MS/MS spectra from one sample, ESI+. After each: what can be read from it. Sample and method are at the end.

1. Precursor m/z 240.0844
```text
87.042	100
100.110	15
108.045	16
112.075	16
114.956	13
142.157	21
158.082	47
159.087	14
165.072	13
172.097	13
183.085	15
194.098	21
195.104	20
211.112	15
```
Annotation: Tentative composition C9H15NNaO5+. Another ion of the same compound would help confirm this. Retention 714 s.

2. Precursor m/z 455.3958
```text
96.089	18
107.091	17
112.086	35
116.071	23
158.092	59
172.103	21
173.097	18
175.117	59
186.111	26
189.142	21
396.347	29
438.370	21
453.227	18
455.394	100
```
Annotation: Likely formula C25H50N4O3 ([M+H]+, ion C25H51N4O3+). Retention 420 s.

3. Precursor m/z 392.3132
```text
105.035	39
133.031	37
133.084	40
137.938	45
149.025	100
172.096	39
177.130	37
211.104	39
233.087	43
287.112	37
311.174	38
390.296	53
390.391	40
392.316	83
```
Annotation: Ion formula C22H43NNaO3+; adduct and structure open. Another ion of the same compound would help confirm this. Much of the strong signal is not assigned to this ion. Retention 516 s.

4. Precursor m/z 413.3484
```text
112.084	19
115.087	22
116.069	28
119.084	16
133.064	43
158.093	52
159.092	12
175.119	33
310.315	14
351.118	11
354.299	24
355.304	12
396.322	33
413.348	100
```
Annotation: [M+H]+ of C22H44N4O3; a weak lead is C16:0 N-Acyl Arginine, CCCCCCCCCCCCCCCC(=O)NC(CCCN=C(N)N)C(=O)O or something close to it. Class: Carboxylic acids and derivatives. Retention 376 s.
Ranked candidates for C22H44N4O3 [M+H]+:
- C16:0 N-Acyl Arginine, CCCCCCCCCCCCCCCC(=O)NC(CCCN=C(N)N)C(=O)O, p=50%
- something else, p=50%
Peaks:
- 413.348: precursor
- 396.322: C22H42N3O3+
- 354.299: C21H40NO3+
- 175.119: C6H15N4O2+
- 159.092: C10H11N2+
- 158.093: C6H12N3O2+
- 119.084: C9H11+
- 115.087: C5H11N2O+

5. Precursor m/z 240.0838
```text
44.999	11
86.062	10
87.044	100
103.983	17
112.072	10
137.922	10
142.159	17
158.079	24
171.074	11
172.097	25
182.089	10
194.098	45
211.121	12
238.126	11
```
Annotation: Tentative composition C9H15NNaO5+. Another ion of the same compound would help confirm this. Retention 746 s.
Peaks:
- 172.097: C8H14NO3+
- 158.079: C5H13NNaO3+
- 112.072: C4H11NNaO+
- 87.044: C4H7O2+
- 44.999: CHO2+

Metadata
Source given for the study: environmental samples
Mass spectrometer: maXis
Preparation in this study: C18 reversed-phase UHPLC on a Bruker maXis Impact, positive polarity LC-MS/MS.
Material: bacterial isolate
Setting: cave
Project: Cave Bacteria Metabolic Profiling
Keywords: Cave Bacteria
